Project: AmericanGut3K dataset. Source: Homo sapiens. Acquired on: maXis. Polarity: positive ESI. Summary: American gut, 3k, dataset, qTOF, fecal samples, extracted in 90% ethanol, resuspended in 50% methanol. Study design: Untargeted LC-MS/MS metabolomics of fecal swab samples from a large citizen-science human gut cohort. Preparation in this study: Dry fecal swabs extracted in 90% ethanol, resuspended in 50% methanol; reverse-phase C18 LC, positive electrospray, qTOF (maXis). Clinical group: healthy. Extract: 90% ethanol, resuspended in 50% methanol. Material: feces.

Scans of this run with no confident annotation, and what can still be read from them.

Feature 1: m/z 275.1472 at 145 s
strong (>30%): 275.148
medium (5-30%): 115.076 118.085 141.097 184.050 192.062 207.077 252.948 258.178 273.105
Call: Ion formula probably C12H20N4NaO2+. Another ion of the same compound would help confirm this. (p = 0.67).
Fragment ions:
m/z 115.076 C6H11O2+
m/z 192.062 C6H9N4NaO2+•
m/z 275.148 C12H20N4NaO2+ precursor

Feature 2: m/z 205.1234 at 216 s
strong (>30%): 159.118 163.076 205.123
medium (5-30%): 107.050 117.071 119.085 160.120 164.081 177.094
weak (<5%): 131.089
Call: Losses from the precursor: C3H6 to 163.076, CH2O2 to 159.118. Fragments with one fitting formula: 119.085 C9H11+.

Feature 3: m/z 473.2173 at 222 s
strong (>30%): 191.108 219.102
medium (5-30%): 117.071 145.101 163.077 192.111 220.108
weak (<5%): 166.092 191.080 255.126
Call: Ion formula probably C26H33O8+. Another ion of the same compound would help confirm this.

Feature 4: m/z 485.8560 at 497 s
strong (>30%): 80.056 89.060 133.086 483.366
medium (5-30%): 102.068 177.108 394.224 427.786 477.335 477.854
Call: Fragments with one fitting formula: 89.060 C4H9O2+.
